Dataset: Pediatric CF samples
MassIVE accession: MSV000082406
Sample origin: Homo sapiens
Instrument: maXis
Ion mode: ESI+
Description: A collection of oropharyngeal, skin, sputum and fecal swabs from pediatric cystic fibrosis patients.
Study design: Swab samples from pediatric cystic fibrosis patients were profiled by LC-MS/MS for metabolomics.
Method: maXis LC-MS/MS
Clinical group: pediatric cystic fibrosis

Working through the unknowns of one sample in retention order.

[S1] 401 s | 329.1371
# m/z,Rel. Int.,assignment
149.0591,100,C9H9O2+
105.0331,62,C7H5O+
163.0760,45,
119.0491,30,C8H7O+
91.0535,7,C7H7+
105.0686,4,
150.0645,3,
149.0951,3,
Annotation: [M+H]+ of C19H20O5; best candidate, uncertain: 2-(2-benzoyloxyethoxy)ethyl 4-methylbenzoate, Cc1ccc(C(=O)OCCOCCOC(=O)c2ccccc2)cc1. Class: Benzene and substituted derivatives.
Ranked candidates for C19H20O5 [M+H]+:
2-(2-benzoyloxyethoxy)ethyl 4-methylbenzoate, Cc1ccc(C(=O)OCCOCCOC(=O)c2ccccc2)cc1, p=59%
none of these, p=41%

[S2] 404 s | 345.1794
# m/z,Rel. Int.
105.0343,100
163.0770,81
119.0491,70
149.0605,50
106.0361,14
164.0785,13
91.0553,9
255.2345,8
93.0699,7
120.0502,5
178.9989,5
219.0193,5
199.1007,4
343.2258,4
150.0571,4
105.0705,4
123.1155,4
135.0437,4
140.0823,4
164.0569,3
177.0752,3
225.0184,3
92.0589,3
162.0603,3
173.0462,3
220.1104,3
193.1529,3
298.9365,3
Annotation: Ion formula probably C15H31NaO5P+. This ion alone may not settle the call.

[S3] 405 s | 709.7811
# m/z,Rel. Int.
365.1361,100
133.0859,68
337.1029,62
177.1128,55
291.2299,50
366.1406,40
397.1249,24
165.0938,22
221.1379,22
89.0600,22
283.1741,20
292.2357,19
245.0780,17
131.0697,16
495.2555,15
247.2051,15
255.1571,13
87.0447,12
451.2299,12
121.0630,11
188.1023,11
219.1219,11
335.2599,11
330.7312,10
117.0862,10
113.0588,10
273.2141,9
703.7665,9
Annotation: Low-mass fragments fit 133.0859 C6H13O3+, 89.0600 C4H9O2+. Commonly read as 133.0859 (polyethylene glycol unit), 89.0600 (polyethylene glycol unit), though other structures fit.

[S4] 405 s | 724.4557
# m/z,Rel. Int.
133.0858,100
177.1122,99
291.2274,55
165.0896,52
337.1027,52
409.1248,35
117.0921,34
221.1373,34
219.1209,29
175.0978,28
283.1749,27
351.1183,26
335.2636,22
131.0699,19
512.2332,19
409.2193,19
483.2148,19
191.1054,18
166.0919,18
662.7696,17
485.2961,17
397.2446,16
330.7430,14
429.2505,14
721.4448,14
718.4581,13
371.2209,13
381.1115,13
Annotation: Low-mass fragments fit 133.0858 C6H13O3+, 131.0699 C6H11O3+. Commonly read as 133.0858 (polyethylene glycol unit), though other structures fit.

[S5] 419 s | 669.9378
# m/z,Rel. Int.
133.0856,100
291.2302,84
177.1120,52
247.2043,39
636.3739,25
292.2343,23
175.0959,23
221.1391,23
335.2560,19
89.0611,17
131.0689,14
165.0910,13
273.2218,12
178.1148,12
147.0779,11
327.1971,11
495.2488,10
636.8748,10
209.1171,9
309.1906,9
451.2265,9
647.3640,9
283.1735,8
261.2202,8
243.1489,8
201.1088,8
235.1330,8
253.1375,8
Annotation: Low-mass fragments fit 165.0910 C10H13O2+, 133.0856 C6H13O3+. Commonly read as 133.0856 (polyethylene glycol unit), though other structures fit.

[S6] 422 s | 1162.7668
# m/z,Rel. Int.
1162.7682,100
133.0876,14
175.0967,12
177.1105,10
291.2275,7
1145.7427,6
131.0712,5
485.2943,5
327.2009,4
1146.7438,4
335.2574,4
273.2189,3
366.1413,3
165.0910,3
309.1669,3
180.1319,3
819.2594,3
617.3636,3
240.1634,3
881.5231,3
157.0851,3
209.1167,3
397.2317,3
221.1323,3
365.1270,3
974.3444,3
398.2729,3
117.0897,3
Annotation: Mass differences fit NH3 to 1145.7427. Low-mass fragments fit 165.0910 C10H13O2+.

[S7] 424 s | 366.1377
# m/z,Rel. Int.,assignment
366.1375,100,C14H24NO10+ precursor
105.0340,59,C7H5O+
243.0965,26,
163.0737,12,
106.0390,9,
105.0689,7,C8H9+
219.0140,6,C7H7O8+
244.0994,6,
215.0187,5,
164.9751,5,
108.0397,4,
91.0532,4,C7H7+
203.0183,4,C7H7O7+
107.0356,4,
120.9954,4,
188.0134,4,
224.1482,4,
256.1504,4,
210.1628,4,
182.9916,3,
204.9967,3,C6H5O8+
166.0821,3,
183.9962,3,
311.0579,2,
201.0078,2,
Annotation: Ion formula probably C14H24NO10+. May be an in-source fragment.

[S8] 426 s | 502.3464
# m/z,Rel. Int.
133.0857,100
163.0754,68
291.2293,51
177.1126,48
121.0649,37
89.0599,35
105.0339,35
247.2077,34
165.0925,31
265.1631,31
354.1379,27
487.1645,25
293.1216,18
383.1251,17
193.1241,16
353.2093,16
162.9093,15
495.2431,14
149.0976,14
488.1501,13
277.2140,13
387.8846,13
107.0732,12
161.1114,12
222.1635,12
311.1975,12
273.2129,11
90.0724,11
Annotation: Low-mass fragments fit 133.0857 C6H13O3+, 121.0649 C8H9O+, 89.0599 C4H9O2+. Commonly read as 133.0857 (polyethylene glycol unit), 89.0599 (polyethylene glycol unit), though other structures fit.

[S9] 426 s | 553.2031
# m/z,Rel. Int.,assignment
553.2015,100,C28H34NaO10+ precursor
149.0595,90,C9H9O2+
333.0941,67,C15H18NaO7+
431.1656,42,C21H28NaO8+
551.3287,33,
163.0765,13,
432.1681,10,
105.0349,9,
150.0620,9,
121.0653,9,C8H9O+
233.0730,8,
125.0945,7,
106.0336,7,
133.0835,6,
247.1998,6,
334.1014,5,
177.1132,5,
297.9748,5,
149.0967,5,
385.1199,5,
105.0735,4,
389.1110,4,
549.0876,4,
193.0865,4,
438.3599,4,
210.0809,4,
106.0513,4,
488.7574,4,
Annotation: Ion formula probably C28H34NaO10+. A better scan would help confirm this.

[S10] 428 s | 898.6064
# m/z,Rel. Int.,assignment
898.6094,100,C45H88NO16+ precursor
133.0849,56,C6H13O3+
291.2302,41,C19H31O2+
177.1127,34,
881.5836,24,C45H85O16+
247.2002,15,
221.1359,14,
882.5851,13,
365.1402,10,C25H19NO2+•
211.1317,10,C12H19O3+
485.2920,9,C22H45O11+
292.2337,9,
219.1227,9,C10H19O5+
265.1668,8,C15H23NO3+•
175.0974,8,
131.0705,7,C6H11O3+
134.0872,6,
297.1682,6,C16H25O5+
333.2382,6,
89.0595,6,C4H9O2+
274.2219,6,
335.2574,6,C21H35O3+
248.2057,5,
576.0801,5,
235.1312,5,C14H19O3+
147.0820,5,
176.0947,5,
178.1156,5,
Annotation: [M+NH4]+ of C45H84O16; best candidate, uncertain: CCCCCCCCCc1ccc(OCCOCCOCCOCCOCCOCCOCCOCCOCCOCCOCCOCCOCCOCCOCCO)cc1. A better scan would help confirm this.
Ranked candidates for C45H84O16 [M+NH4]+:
CCCCCCCCCc1ccc(OCCOCCOCCOCCOCCOCCOCCOCCOCCOCCOCCOCCOCCOCCOCCO)cc1, p=62%
none of these, p=38%

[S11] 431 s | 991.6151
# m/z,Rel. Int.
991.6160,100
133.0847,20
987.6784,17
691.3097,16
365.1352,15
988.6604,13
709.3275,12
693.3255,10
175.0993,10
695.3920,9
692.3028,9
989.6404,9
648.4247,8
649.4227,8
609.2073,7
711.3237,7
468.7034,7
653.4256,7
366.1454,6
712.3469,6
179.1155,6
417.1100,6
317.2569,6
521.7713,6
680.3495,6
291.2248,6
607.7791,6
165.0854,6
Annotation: Ion formula probably C49H92NaO18+. This ion alone may not settle the call.

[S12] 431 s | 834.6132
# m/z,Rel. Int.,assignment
133.0858,100,C6H13O3+
834.6144,93,C41H88NO15+ precursor
89.0599,44,C4H9O2+
177.1113,42,C8H17O4+
365.1327,38,
832.4808,28,
221.1392,27,
163.0759,26,C10H11O2+
831.4858,25,
635.3826,24,C28H59O15+
818.5972,23,
227.2350,19,
817.5845,19,C41H85O15+
327.2029,17,C17H29NO5+•
636.3818,16,
111.1172,16,C8H15+
366.1410,15,
219.1249,13,C13H17NO2+•
175.0955,13,C8H15O4+
145.1007,12,C11H13+
315.2932,12,
217.1401,11,
267.1707,11,
233.1745,10,C12H25O4+
375.2716,10,C20H39O6+
832.4199,9,
95.0853,9,C7H11+
617.3696,9,
Annotation: C41H88NO15+; most likely C41H84O15 as [M+NH4]+. No structure assigned. A better scan would help confirm this.
Ranked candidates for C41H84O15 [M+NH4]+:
CCCCCCCCCCCCCOCCOCCOCCOCCOCCOCCOCCOCCOCCOCCOCCOCCOCCOCCO, p=19%
none of these, p=81%

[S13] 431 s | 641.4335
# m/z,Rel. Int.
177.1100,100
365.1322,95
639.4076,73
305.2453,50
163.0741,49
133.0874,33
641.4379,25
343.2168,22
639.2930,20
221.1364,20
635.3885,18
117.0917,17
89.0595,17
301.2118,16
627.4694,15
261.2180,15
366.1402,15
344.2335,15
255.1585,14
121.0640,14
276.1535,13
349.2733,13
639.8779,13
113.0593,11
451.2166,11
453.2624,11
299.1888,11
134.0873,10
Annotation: Low-mass fragments fit 89.0595 C4H9O2+. Commonly read as 89.0595 (polyethylene glycol unit), though other structures fit.

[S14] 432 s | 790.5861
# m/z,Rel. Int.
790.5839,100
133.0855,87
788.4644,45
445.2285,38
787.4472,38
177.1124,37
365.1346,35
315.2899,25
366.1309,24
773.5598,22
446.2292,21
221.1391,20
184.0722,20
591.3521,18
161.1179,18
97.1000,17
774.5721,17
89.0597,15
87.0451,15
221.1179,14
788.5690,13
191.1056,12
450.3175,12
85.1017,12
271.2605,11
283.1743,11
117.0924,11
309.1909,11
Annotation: Ion formula probably C39H84NO14+. A better scan would help confirm this.

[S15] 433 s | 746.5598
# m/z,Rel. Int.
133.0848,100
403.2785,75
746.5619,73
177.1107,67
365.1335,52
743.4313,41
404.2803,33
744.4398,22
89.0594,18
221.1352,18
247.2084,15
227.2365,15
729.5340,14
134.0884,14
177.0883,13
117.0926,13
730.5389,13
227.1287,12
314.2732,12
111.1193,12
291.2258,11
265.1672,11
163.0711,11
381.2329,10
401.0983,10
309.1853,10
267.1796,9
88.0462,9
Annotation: Ion formula probably C37H80NO13+. A better scan would help confirm this.

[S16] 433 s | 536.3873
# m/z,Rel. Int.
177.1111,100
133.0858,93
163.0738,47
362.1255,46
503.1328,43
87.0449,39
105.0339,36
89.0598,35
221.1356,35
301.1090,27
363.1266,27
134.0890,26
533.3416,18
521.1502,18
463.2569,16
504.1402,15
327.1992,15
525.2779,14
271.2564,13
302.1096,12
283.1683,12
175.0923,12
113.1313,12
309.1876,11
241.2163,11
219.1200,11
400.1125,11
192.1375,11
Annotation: Low-mass fragments fit 133.0858 C6H13O3+, 89.0598 C4H9O2+. Commonly read as 133.0858 (polyethylene glycol unit), 89.0598 (polyethylene glycol unit), though other structures fit.

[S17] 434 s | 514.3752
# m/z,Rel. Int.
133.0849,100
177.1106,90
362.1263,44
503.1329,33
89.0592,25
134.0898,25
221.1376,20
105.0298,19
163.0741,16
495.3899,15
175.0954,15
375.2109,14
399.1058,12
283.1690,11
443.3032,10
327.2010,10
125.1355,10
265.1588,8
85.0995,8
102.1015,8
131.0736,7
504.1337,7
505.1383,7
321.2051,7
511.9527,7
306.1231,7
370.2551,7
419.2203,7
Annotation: Low-mass fragments fit 102.1015 C4H12N3+, 89.0592 C4H9O2+. Commonly read as 89.0592 (polyethylene glycol unit), though other structures fit.

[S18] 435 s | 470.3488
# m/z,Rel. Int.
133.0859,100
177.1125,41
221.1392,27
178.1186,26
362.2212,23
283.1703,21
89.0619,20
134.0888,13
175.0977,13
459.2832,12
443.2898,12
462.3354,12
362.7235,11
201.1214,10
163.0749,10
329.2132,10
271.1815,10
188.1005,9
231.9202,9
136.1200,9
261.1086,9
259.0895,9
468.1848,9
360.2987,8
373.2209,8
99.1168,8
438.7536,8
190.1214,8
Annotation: Low-mass fragments fit 133.0859 C6H13O3+, 99.1168 C7H15+. Commonly read as 133.0859 (polyethylene glycol unit), though other structures fit.

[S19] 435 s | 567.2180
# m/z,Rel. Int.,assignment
567.2197,100,C29H36NaO10+ precursor
347.1087,18,C16H20NaO7+
375.1405,4,C18H24NaO7+
111.1148,3,
563.8633,3,
261.2215,3,C18H29O+
365.1363,3,
348.1052,3,C14H20O10+•
366.1329,2,
564.3454,2,
105.0353,2,
193.1224,2,C12H17O2+
445.1822,2,
297.1583,2,
233.0774,2,C11H14NaO4+
121.0618,2,C6H10NaO+
175.1476,1,C13H19+
430.2895,1,
87.0632,1,
133.0831,1,
449.1823,1,
371.2322,1,C25H32NaO+
245.0640,1,C10H13O7+
105.0687,1,C8H9+
177.1138,1,
149.0553,1,
131.0712,1,
89.0607,1,
Annotation: [M+Na]+ of C29H36O10; best candidate, uncertain: 10-Deacetylbaccatin III, CC(=O)OC12COC1CC(O)C1(C)C(=O)C(O)C3=C(C)C(O)CC(O)(C(OC(=O)c4ccccc4)C21)C3(C)C. Class: Prenol lipids.
Ranked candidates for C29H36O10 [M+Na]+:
10-Deacetylbaccatin III, CC(=O)OC12COC1CC(O)C1(C)C(=O)C(O)C3=C(C)C(O)CC(O)(C(OC(=O)c4ccccc4)C21)C3(C)C, p=58%
CC(=O)OC1OC2CC(O)C3(C)C(=O)C(O)C4=C(C)C(O)CC(O)(C(OC(=O)c5ccccc5)C3C21)C4(C)C, p=4%
CC(=O)OC12COC1CC(O)C1(C)C(O)C(O)C3=C(C)C(=O)CC(O)(C(OC(=O)c4ccccc4)C21)C3(C)C, p=3%
none of these, p=35%
